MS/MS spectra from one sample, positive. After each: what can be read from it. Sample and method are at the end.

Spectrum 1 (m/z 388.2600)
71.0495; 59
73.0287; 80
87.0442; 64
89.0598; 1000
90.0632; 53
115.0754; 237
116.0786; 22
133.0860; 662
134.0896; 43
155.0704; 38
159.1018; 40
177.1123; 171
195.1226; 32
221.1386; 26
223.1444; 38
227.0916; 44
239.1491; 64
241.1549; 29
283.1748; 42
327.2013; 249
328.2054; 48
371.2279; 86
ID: Low-mass fragments fit 89.0598 C4H9O2+, 87.0442 C4H7O2+, 73.0287 C3H5O2+, 71.0495 C4H7O+. Retention time: 104 s.

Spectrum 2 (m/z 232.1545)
81.0699; 224 (C6H9+ loss of C5H13NO4)
93.0702; 239 (C7H9+ loss of C4H13NO4)
95.0493; 302 (C6H7O+ loss of C5H15NO3)
95.0856; 252 (C7H11+ loss of C4H11NO4)
97.1013; 210 (C7H13+ loss of C4H9NO4)
98.9754; 316
99.0440; 389 (C5H7O2+ loss of C6H15NO2)
107.0857; 346 (C8H11+ loss of C3H11NO4)
119.0856; 378 (C9H11+ loss of C2H11NO4)
123.0805; 438 (C8H11O+ loss of C3H11NO3)
125.0959; 239 (C8H13O+ loss of C3H9NO3)
133.1011; 293 (C10H13+ loss of CH9NO4)
137.0963; 321 (C9H13O+ loss of C2H9NO3)
149.0962; 248 (C10H13O+ loss of CH9NO3)
151.0755; 892 (C9H11O2+ loss of C2H11NO2)
151.1117; 286 (C10H15O+ loss of CH7NO3)
153.0910; 205 (C9H13O2+ loss of C2H9NO2)
158.9966; 615
169.0863; 213 (C9H13O3+ loss of C2H9NO)
173.0957; 234
177.0069; 293
179.0706; 1000
179.1066; 638 (C11H15O2+ loss of 2 H2O + NH3)
197.0809; 316
197.1173; 478 (C11H17O3+ loss of H2O + NH3)
213.0777; 640
215.0908; 484
222.0829; 335
ID: Ion C11H22NO4+, likely [M+NH4]+ of C11H18O4; structure open. Retention time: 106 s.

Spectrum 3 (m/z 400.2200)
57.0341; 85 (C3H5O+)
70.0656; 80
73.0288; 325 (C3H5O2+)
74.0970; 54
85.0286; 1000 (C4H5O2+)
87.0444; 95 (C4H7O2+)
89.0597; 413 (C4H9O2+)
97.0287; 301 (C5H5O2+)
101.0599; 145 (C5H9O2+)
103.0390; 552 (C4H7O3+)
103.0754; 78 (C5H11O2+)
111.0440; 59 (C6H7O2+)
115.0389; 94 (C5H7O3+)
127.0389; 437 (C6H7O3+)
133.0495; 180 (C5H9O4+)
133.0857; 337 (C6H13O3+)
140.0681; 571
145.0497; 979 (C6H9O4+)
147.0656; 84 (C6H11O4+)
163.0600; 180 (C6H11O5+)
165.0908; 60 (C10H13O2+)
167.0698; 177 (C9H11O3+)
191.0912; 71 (C8H15O5+)
279.1446; 78 (C12H23O7+ loss of C4H11NO3)
309.1552; 81 (C13H25O8+ loss of C3H9NO2)
330.1091; 176
341.1196; 84
383.2066; 72
ID: Ion C16H34NO10+, likely [M+NH4]+ of C16H30O10; structure open. A better scan would help confirm this. Retention time: 107 s.
Possible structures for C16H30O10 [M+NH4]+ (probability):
- COC(=O)CCOCCOCCOCCOCCOCCOCC(=O)O 10%
- CCOC(=O)COCCOCCOCCOCCOCCOCC(=O)O (in silico) 8%
- other 82%

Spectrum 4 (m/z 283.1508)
81.0701; 26
84.0445; 55
86.0966; 83
89.0598; 883 (C4H9O2+ loss of C9H15NaO3)
90.0631; 38
93.0701; 28
95.0492; 54 (C6H7O+ loss of C7H17NaO4)
99.0441; 139 (C5H7O2+ loss of C8H17NaO3)
107.0855; 26
109.0649; 51 (C7H9O+ loss of C6H15NaO4)
123.0804; 45 (C8H11O+ loss of C5H13NaO4)
132.1019; 103
133.0860; 367 (C6H13O3+ loss of C7H11NaO2)
134.0892; 25
149.0960; 28
165.0914; 37 (C10H13O2+ loss of C3H11NaO3)
177.1118; 80 (C8H17O4+ loss of C5H7NaO)
183.1012; 45 (C10H15O3+ loss of C3H9NaO2)
187.1119; 35
189.0914; 36
197.1286; 93
205.1227; 41 (C13H17O2+ loss of H7NaO3)
207.1013; 34
243.1334; 85
247.1321; 49
265.1415; 288 (C13H22NaO4+ loss of H2O)
266.1445; 51
283.1503; 1000 (C13H24NaO5+ precursor)
ID: Ion formula probably C13H24NaO5+. A better scan would help confirm this. Retention time: 108 s.

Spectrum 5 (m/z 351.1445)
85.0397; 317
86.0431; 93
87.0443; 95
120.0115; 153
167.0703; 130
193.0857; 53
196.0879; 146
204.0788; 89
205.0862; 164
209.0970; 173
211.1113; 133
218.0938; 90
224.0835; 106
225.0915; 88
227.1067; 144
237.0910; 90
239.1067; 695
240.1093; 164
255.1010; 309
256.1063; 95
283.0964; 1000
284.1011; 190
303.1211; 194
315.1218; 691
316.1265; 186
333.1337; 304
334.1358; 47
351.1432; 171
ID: Mass differences fit H2O to 333.1337, C6H10O4 to 205.0862. Low-mass fragments fit 87.0443 C4H7O2+, 85.0397 C3H5N2O+. Retention time: 108 s.

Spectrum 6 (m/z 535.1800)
69.0339; 240 (C4H5O+)
71.0494; 48 (C4H7O+)
73.0286; 73 (C3H5O2+)
85.0287; 68 (C4H5O2+)
87.0441; 288 (C4H7O2+)
89.0598; 1000 (C4H9O2+)
95.0492; 85 (C6H7O+)
103.0390; 67 (C4H7O3+)
107.0494; 54 (C7H7O+)
113.0598; 944 (C6H9O2+)
118.0976; 46
123.0440; 65 (C7H7O2+)
133.0646; 55 (C9H9O+)
133.0860; 637 (C6H13O3+)
135.9602; 56
157.0852; 105 (C8H13O3+)
161.0601; 290 (C10H9O2+)
177.1119; 115 (C8H17O4+)
191.0706; 85 (C11H11O3+)
193.0864; 104 (C11H13O3+)
201.1109; 53 (C8H18NaO4+)
249.1116; 57 (C14H17O4+)
535.1766; 966 (C24H32NaO12+ precursor)
ID: Ion C24H32NaO12+, likely [M+Na]+ of C24H32O12; structure open. A better scan would help confirm this. Retention time: 108 s.
Possible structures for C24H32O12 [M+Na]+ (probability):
- COc1cc(C(OC2OC(CO)C(O)C(O)C2O)C(CO)c2cc(OC)c(O)c(OC)c2)ccc1O (in silico) 11%
- other 89%

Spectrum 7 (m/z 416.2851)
87.0442; 31
89.0598; 1000 (C4H9O2+)
90.0630; 40
131.0702; 20
133.0859; 727 (C6H13O3+)
134.0893; 54
177.1122; 249 (C8H17O4+)
178.1154; 20
221.1386; 45 (C10H21O5+ loss of C8H21NO4)
283.1748; 35
327.2015; 38
371.2278; 355 (C16H35O9+ loss of C2H7N)
372.2311; 72
416.2858; 79 (C18H42NO9+ precursor)
ID: Ion C18H42NO9+, likely [M+NH4]+ of C18H38O9; structure open. Retention time: 108 s.
Possible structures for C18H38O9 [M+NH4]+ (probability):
- 3,6,9,12,15,18,21,24-octaoxahexacosan-1-ol, CCOCCOCCOCCOCCOCCOCCOCCOCCO 41%
- other 59%

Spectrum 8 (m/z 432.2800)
87.0442; 47 (C4H7O2+)
89.0598; 1000 (C4H9O2+ (*CCOCCO))
90.0631; 41
133.0859; 626 (C6H13O3+ (*CCOCCOCCO))
134.0893; 44
177.1122; 189 (C8H17O4+ (*CCOCCOCCOCCO))
221.1385; 25
283.1751; 29
327.2004; 23
371.2278; 252 (C16H35O9+ (*OCCOCCOCCOCCOCCOCCOCCOCCO))
372.2313; 49
ID: [M+NH4]+ of C18H38O10, probably Nonaethylene glycol, OCCOCCOCCOCCOCCOCCOCCOCCOCCO. Likely class: Organooxygen compounds. Retention time: 109 s.
Possible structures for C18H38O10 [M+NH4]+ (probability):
- Nonaethylene glycol, OCCOCCOCCOCCOCCOCCOCCOCCOCCO 86%
- other 14%

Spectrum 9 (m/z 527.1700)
123.0439; 70 (C7H7O2+)
124.9948; 36
137.0598; 256 (C8H9O2+)
140.0681; 45
151.0758; 158 (C9H11O2+)
163.0770; 40
181.0507; 49 (C9H9O4+)
185.0426; 61 (C6H10NaO5+)
193.0506; 43 (C10H9O4+)
205.0915; 53
220.0709; 86 (C10H13NaO4+•)
221.0780; 72 (C10H14NaO4+)
238.9357; 49
261.7152; 41
267.1185; 67 (C21H15+)
271.0938; 46 (C14H16NaO4+)
299.1253; 45 (C16H20NaO4+)
317.1384; 230 (C18H21O5+)
329.0848; 84
465.1729; 80 (C21H30NaO10+ loss of CH2O3)
527.1742; 1000 (C22H32NaO13+ precursor)
ID: Ion formula probably C22H32NaO13+. A better scan would help confirm this. Retention time: 109 s.

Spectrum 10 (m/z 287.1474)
95.0492; 107 (C6H7O+ loss of C8H16O5)
99.0441; 182 (C5H7O2+ loss of C9H16O4)
101.0598; 201 (C5H9O2+ loss of C9H14O4)
102.0550; 175
107.0492; 341 (C7H7O+ loss of C7H16O5)
109.0650; 71 (C7H9O+ loss of C7H14O5)
123.0805; 78 (C8H11O+ loss of C6H12O5)
125.0597; 146 (C7H9O2+ loss of C7H14O4)
125.0960; 104 (C8H13O+ loss of C6H10O5)
135.0804; 194 (C9H11O+ loss of C5H12O5)
149.0962; 243 (C10H13O+ loss of C4H10O5)
163.0754; 581
165.0911; 73 (C10H13O2+ loss of C4H10O4)
167.0704; 1000 (C9H11O3+ loss of C5H12O3)
168.0739; 100
189.0918; 77 (C12H13O2+ loss of C2H10O4)
193.0860; 280 (C11H13O3+ loss of C3H10O3)
195.1016; 468 (C11H15O3+ loss of C3H8O3)
207.1023; 105 (C12H15O3+ loss of C2H8O3)
207.1380; 441 (C13H19O2+ loss of CH4O4)
209.1172; 213 (C12H17O3+ loss of C2H6O3)
211.0964; 88 (C11H15O4+ loss of C3H8O2)
213.1122; 462 (C11H17O4+ loss of C3H6O2)
225.1483; 128 (C13H21O3+ loss of CH2O3)
235.0964; 225 (C13H15O4+ loss of CH8O2)
235.1319; 79
253.1069; 512 (C13H17O5+ loss of CH6O)
271.1176; 206 (C13H19O6+ loss of CH4)
ID: Ion C14H23O6+, likely [M+H]+ of C14H22O6; structure open. Retention time: 111 s.
Possible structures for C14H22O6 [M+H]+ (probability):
- COc1cc(CCCO)cc(OC)c1OC(CO)CO 13%
- other 87%

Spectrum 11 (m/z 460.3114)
87.0442; 47 (C4H7O2+)
89.0598; 1000 (C4H9O2+)
90.0631; 41
131.0702; 30
133.0860; 771 (C6H13O3+)
134.0893; 52
177.1123; 238 (C8H17O4+)
221.1386; 41 (C10H21O5+)
327.2005; 21
415.2540; 229 (C18H39O10+ loss of C2H7N)
416.2576; 54
460.3117; 66 (C20H46NO10+ precursor)
ID: Tentatively PEG-10EO, CCOCCOCCOCCOCCOCCOCCOCCOCCOCCO (C20H42O10, [M+NH4]+). Likely class: Organooxygen compounds. Retention time: 114 s.
Possible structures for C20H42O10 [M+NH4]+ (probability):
- PEG-10EO, CCOCCOCCOCCOCCOCCOCCOCCOCCOCCO 55%
- other 45%

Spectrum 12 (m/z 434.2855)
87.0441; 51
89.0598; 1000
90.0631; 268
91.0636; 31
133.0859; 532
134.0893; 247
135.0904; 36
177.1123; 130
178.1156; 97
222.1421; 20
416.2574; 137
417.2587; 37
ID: Low-mass fragments fit 89.0598 C4H9O2+, 87.0441 C4H7O2+. Retention time: 115 s.

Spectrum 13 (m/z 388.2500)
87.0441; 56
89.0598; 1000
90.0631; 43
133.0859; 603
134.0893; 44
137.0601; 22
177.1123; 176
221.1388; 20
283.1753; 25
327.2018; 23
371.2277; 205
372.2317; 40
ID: Low-mass fragments fit 89.0598 C4H9O2+, 87.0441 C4H7O2+. Candidate ion formulas, none certain: C20H38NO4S+, score 0.16. Retention time: 116 s.

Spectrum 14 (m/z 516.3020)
69.0338; 155 (C4H5O+)
73.0287; 59 (C3H5O2+)
83.0494; 98 (C5H7O+)
87.0442; 412 (C4H7O2+)
89.0598; 1000 (C4H9O2+)
90.0629; 36
95.0492; 46 (C6H7O+)
99.0441; 390 (C5H7O2+)
107.0703; 38
111.0441; 250 (C6H7O2+)
125.0597; 96 (C7H9O2+)
129.0547; 42 (C6H9O3+)
131.0703; 61 (C6H11O3+)
133.0859; 567 (C6H13O3+)
137.0597; 62 (C8H9O2+)
151.0965; 45 (C6H15O4+)
155.0703; 220 (C8H11O3+)
173.0811; 63 (C8H13O4+)
175.0963; 35
177.1122; 95 (C8H17O4+)
195.1225; 50 (C8H19O5+)
199.0963; 52 (C10H15O4+)
243.1223; 35
261.1332; 67 (C12H21O6+)
287.1492; 38
305.1591; 65
447.3468; 48
499.2751; 205 (C22H43O12+ loss of NH3)
ID: Ion formula probably C22H46NO12+. Retention time: 117 s.
Possible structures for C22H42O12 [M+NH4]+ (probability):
- OCCOCCOCCOCCOC1COC2C(OCCOCCOCCOCCO)COC12 28%
- O=C(CCCCC(=O)OCCOCCOCCOCCO)OCCOCCOCCOCCO 6%
- OCCOCCOCCOCCOCCOC1COC2C(OCCOCCOCCO)COC12 (in silico) 3%
- other 63%

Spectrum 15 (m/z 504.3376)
87.0442; 68 (C4H7O2+)
89.0598; 1000 (C4H9O2+)
90.0630; 46
131.0703; 26
133.0859; 722 (C6H13O3+)
134.0892; 44
177.1122; 226 (C8H17O4+)
221.1385; 40 (C10H21O5+)
459.2801; 141 (C20H43O11+ loss of C2H7N)
460.2836; 36
504.3376; 62 (C22H50NO11+ precursor)
ID: Tentatively CCOCCOCCOCCOCCOCCOCCOCCOCCOCCOCCO (C22H46O11, [M+NH4]+). Retention time: 118 s.
Possible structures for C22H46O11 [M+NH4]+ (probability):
- CCOCCOCCOCCOCCOCCOCCOCCOCCOCCOCCO 64%
- OCCOCCOCCOCCOCCCCOCCOCCOCCOCCOCCO 3%
- other 33%

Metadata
Source: Homo sapiens
MS platform: Q Exactive
Method: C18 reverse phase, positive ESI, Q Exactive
Material: feces
Extract: ethanol-water (9:1)
Time: day 6
MassIVE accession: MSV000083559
